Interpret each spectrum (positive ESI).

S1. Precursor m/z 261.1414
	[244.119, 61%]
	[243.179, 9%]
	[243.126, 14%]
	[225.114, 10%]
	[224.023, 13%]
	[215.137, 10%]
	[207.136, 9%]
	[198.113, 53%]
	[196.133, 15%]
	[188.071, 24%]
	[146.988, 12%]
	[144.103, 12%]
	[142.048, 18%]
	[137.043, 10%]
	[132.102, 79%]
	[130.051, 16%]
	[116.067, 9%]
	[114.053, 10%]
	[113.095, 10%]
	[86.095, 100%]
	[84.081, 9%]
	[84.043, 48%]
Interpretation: By mass alone: 132.102 C6H14NO2+, 84.081 C5H10N+. Formula: undetermined. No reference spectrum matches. It comes off at 72 s.

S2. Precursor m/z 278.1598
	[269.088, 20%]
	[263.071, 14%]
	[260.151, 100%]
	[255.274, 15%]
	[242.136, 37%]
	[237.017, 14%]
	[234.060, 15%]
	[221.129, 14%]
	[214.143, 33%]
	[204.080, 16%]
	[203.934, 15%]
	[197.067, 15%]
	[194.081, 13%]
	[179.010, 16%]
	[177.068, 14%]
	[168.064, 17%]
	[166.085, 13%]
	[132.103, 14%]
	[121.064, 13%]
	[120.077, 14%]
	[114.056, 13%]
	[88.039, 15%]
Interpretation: Best ion formula, uncertain: C12H24NO6+. A better scan would help confirm this. It comes off at 56 s.

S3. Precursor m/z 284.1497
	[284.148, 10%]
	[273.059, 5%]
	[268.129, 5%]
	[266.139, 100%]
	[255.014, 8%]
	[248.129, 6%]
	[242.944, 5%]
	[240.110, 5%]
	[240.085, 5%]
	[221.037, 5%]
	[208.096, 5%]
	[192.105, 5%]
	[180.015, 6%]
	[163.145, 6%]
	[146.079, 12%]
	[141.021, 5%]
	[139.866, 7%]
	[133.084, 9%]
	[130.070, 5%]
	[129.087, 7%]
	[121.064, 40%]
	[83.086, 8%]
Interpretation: Best ion formula, uncertain: C14H22NO5+. Estimated probability 0.57. It comes off at 57 s.
Annotated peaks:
- 284.148 C14H22NO5+ precursor
- 266.139 C14H20NO4+ (loss of H2O)
- 208.096 C11H14NO3+ (loss of C3H8O2)
- 121.064 C8H9O+
- 83.086 C6H11+

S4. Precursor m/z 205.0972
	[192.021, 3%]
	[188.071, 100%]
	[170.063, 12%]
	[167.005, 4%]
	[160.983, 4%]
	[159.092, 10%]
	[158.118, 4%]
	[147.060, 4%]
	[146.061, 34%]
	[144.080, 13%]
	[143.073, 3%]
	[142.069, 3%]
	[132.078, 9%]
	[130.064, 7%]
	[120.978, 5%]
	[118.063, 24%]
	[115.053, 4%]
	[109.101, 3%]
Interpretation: Ion formula C11H13N2O2+; adduct and structure open. A better scan would help confirm this. Estimated probability 0.96. It comes off at 74 s.
Annotated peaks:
- 188.071 C11H10NO2+ (loss of NH3)
- 159.092 C10H11N2+ (loss of CH2O2)
- 144.080 C10H10N+ (loss of CH3NO2)
- 130.064 C9H8N+ (loss of C2H5NO2)

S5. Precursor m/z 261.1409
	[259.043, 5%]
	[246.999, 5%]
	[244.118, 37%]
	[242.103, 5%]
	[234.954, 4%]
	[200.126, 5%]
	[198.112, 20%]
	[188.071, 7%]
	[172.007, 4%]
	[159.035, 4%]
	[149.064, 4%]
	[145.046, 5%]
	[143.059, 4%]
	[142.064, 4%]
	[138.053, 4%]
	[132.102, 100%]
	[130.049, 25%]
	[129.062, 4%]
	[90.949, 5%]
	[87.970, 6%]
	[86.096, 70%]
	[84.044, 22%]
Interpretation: By mass alone: 132.102 C6H14NO2+, 86.096 C5H12N+. Commonly read as 86.096 (leucine or isoleucine immonium), though other structures fit. Formula: undetermined. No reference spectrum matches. It comes off at 73 s.

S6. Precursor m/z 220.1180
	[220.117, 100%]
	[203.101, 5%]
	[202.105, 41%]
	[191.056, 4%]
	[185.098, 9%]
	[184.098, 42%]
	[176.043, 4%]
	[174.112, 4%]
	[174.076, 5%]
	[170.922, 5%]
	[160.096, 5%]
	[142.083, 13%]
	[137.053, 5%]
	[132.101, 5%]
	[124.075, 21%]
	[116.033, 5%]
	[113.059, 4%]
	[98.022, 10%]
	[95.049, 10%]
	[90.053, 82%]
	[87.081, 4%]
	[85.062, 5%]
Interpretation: Ion formula C9H18NO5+; adduct and structure open. A better scan would help confirm this. It comes off at 60 s.

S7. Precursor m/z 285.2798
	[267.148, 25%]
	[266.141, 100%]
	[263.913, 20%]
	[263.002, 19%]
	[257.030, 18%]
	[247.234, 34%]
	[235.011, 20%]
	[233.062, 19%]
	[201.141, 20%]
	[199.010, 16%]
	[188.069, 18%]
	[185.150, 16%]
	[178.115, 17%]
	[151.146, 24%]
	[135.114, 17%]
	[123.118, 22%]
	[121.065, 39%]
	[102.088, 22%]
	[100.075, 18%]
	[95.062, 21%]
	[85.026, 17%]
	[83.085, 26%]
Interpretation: Best ion formula, uncertain: C18H37O2+. A better scan would help confirm this. Much of the strong signal is not assigned to this ion. It comes off at 66 s.

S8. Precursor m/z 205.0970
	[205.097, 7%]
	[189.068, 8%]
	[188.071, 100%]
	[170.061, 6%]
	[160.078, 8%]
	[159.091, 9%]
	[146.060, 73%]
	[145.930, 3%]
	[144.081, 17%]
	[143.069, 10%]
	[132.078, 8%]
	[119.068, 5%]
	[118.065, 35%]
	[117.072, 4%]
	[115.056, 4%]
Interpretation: Ion formula C11H13N2O2+; adduct and structure open. A better scan would help confirm this. Estimated probability 0.96. It comes off at 77 s.
Annotated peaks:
- 205.097 C11H13N2O2+ precursor
- 188.071 C11H10NO2+ (loss of NH3)
- 159.091 C10H11N2+ (loss of CH2O2)
- 146.060 C9H8NO+ (loss of C2H5NO)
- 144.081 C10H10N+ (loss of CH3NO2)
- 118.065 C8H8N+ (loss of C3H5NO2)

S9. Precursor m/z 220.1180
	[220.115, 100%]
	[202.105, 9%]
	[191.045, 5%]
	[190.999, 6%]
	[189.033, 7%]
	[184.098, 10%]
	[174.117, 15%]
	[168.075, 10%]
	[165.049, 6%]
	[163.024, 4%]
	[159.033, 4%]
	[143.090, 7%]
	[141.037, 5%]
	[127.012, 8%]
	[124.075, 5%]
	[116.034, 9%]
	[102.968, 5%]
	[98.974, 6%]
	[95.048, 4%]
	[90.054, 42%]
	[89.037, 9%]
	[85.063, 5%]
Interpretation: By mass alone: 116.034 C4H6NO3+, 90.054 C3H8NO2+. Formula: undetermined. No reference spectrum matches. It comes off at 61 s.

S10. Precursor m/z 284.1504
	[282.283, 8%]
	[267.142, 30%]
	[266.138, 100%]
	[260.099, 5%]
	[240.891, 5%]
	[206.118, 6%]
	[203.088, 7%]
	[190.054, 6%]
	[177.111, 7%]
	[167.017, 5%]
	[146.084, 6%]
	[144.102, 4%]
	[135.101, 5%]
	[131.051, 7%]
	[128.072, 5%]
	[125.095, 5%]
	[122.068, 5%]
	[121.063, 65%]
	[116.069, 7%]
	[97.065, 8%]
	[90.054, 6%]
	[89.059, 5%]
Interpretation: Neutral losses: H2O to 266.138. Formula: undetermined. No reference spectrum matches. It comes off at 58 s.

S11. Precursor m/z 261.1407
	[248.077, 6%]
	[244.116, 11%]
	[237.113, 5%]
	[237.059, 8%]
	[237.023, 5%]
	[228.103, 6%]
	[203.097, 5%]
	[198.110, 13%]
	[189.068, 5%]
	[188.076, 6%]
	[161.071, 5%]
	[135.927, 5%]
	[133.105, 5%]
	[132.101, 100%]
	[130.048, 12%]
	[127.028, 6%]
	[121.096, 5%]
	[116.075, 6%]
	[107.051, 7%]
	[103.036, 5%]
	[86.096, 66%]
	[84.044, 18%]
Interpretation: By mass alone: 132.101 C6H14NO2+, 121.096 C4H13N2O2+, 86.096 C5H12N+. Commonly read as 86.096 (leucine or isoleucine immonium), though other structures fit. Formula: undetermined. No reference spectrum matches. It comes off at 75 s.

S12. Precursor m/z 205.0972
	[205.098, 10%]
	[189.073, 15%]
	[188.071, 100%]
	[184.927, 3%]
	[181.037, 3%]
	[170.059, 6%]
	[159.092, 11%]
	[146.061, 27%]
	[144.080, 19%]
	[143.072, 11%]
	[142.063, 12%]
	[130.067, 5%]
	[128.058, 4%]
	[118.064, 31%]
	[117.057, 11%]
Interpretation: Ion formula C11H13N2O2+; adduct and structure open. A better scan would help confirm this. It comes off at 72 s.

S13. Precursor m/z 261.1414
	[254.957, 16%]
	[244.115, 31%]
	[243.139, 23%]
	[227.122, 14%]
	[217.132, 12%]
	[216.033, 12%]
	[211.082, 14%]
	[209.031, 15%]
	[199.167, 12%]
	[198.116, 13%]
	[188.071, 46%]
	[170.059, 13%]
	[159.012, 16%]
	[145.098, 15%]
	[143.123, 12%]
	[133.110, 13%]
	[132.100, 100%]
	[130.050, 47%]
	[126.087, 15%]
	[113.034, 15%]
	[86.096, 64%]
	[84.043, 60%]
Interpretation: Neutral losses: NH3 to 244.115. By mass alone: 86.096 C5H12N+. Commonly read as 86.096 (leucine or isoleucine immonium), though other structures fit. Formula: undetermined. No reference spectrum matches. It comes off at 68 s.

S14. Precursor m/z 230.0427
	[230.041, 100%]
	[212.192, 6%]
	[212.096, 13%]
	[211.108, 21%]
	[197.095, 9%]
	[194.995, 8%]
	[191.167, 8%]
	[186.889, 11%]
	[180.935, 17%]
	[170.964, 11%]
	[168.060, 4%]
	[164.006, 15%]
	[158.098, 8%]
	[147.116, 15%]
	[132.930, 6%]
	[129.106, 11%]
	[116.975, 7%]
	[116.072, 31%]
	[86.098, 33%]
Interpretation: Ion formula C10H9NNaO4+; adduct and structure open. This ion alone may not settle the call. Much of the strong signal is not assigned to this ion. It comes off at 70 s.

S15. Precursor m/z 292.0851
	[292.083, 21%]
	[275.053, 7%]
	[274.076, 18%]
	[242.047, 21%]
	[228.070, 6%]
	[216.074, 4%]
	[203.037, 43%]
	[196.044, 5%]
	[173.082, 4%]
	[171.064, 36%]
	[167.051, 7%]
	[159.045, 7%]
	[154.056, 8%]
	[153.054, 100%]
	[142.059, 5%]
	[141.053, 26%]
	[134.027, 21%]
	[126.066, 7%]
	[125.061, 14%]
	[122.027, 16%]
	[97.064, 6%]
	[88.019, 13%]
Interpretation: C11H18NO6S+; most likely C11H17NO6S as [M+H]+. No structure assigned. A better scan would help confirm this. Estimated probability 0.78. It comes off at 54 s.
Chance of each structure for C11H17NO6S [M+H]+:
- Hawkinsin, NC(CSC1CC(O)C=CC1(O)CC(=O)O)C(=O)O, p=0.40
- not listed, p=0.60
Annotated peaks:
- 292.083 C11H18NO6S+ precursor
- 242.047 C10H12NO4S+ (loss of CH6O2)
- 203.037 C8H11O4S+ (loss of C3H7NO2)
- 171.064 C8H11O4+
- 167.051 C9H11OS+
- 153.054 C8H9O3+
- 141.053 C7H9O3+
- 134.027 C4H8NO2S+
- 122.027 C3H8NO2S+
- 97.064 C6H9O+

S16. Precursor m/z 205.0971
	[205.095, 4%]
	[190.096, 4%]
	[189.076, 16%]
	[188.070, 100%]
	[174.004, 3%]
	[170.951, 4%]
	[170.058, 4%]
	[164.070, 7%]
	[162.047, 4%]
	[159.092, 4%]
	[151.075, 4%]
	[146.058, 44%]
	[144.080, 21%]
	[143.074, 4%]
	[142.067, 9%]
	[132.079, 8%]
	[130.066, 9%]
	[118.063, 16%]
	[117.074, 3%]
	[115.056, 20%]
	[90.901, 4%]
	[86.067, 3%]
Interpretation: Likely Tryptophan, NC(Cc1c[nH]c2ccccc12)C(=O)O (C11H12N2O2, [M+H]+). A better scan would help confirm this. Estimated probability 0.87. It comes off at 76 s.
Chance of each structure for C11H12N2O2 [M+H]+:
- Tryptophan, NC(Cc1c[nH]c2ccccc12)C(=O)O, p=0.87
- not listed, p=0.13
Annotated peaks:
- 205.095 C11H13N2O2+ precursor
- 188.070 C11H10NO2+ (loss of NH3)
- 164.070 C9H10NO2+ (loss of C2H3N)
- 151.075 C9H11O2+ (loss of C2H2N2)
- 144.080 C10H10N+ (loss of CH3NO2)
- 130.066 C9H8N+ indolylmethyl (quinolinium)

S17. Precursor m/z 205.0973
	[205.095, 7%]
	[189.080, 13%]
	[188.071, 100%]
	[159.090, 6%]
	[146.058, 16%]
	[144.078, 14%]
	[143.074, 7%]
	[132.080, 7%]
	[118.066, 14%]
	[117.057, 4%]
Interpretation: Ion formula C11H13N2O2+; adduct and structure open. A better scan would help confirm this. It comes off at 81 s.

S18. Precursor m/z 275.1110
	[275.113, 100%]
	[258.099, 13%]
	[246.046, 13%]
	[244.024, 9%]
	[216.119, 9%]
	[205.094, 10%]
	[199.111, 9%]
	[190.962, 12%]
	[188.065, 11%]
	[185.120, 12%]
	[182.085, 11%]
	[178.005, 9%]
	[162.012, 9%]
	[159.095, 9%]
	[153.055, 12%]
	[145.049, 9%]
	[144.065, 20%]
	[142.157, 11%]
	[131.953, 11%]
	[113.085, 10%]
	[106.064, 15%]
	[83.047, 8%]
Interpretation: By mass alone: 145.049 C6H9O4+, 144.065 C6H10NO3+, 106.064 C7H8N+. Formula: undetermined. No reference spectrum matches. It comes off at 59 s.

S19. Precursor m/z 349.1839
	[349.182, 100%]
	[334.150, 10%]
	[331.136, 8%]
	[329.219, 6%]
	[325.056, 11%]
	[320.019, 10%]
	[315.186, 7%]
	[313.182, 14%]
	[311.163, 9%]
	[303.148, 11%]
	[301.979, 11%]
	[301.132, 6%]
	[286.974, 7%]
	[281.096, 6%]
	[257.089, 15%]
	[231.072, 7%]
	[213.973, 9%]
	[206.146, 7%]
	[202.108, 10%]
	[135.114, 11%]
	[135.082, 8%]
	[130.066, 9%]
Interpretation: Ion formula C14H30NaO8+; adduct and structure open. This ion alone may not settle the call. It comes off at 78 s.

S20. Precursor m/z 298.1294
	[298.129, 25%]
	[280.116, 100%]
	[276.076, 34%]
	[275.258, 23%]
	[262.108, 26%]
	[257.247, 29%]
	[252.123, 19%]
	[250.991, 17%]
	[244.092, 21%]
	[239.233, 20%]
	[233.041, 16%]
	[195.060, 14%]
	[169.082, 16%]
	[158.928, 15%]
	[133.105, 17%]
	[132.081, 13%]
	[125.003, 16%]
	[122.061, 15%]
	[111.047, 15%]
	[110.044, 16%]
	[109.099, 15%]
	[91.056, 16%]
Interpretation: Best ion formula, uncertain: C14H20NO6+. A better scan would help confirm this. It comes off at 55 s.

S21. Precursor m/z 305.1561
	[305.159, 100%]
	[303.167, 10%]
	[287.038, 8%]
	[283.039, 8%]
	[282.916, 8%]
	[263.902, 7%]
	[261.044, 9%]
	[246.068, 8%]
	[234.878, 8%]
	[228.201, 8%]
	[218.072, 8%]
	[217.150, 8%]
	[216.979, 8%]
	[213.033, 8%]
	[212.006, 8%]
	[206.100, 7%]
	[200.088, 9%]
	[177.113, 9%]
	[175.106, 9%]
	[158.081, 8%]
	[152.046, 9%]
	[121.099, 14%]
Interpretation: By mass alone: 158.081 C7H12NO3+. Formula: undetermined. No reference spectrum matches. It comes off at 56 s.

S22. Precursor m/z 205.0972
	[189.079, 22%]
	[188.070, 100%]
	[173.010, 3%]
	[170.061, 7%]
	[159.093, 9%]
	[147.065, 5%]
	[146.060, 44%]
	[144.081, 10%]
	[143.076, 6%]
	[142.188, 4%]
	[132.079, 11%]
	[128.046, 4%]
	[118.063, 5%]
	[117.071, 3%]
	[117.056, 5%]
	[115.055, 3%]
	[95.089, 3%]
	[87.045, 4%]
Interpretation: Likely Tryptophan, NC(Cc1c[nH]c2ccccc12)C(=O)O (C11H12N2O2, [M+H]+). A better scan would help confirm this. Estimated probability 0.87. It comes off at 73 s.
Chance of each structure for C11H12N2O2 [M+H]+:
- Tryptophan, NC(Cc1c[nH]c2ccccc12)C(=O)O, p=0.87
- not listed, p=0.13
Annotated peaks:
- 189.079 C11H11NO2+•
- 188.070 C11H10NO2+ (loss of NH3)
- 146.060 C9H8NO+ (loss of C2H5NO)
- 144.081 C10H10N+ (loss of CH3NO2)

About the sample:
Organism: Homo sapiens
MS platform: maXis
Study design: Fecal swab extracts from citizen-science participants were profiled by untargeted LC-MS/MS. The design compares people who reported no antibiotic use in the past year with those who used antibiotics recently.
Extract: 90% ethanol
Material: feces (swab extract)
Method: RP C18 LC-MS/MS positive, maXis qTOF
Title: AMG 500 antibiotics 09222016
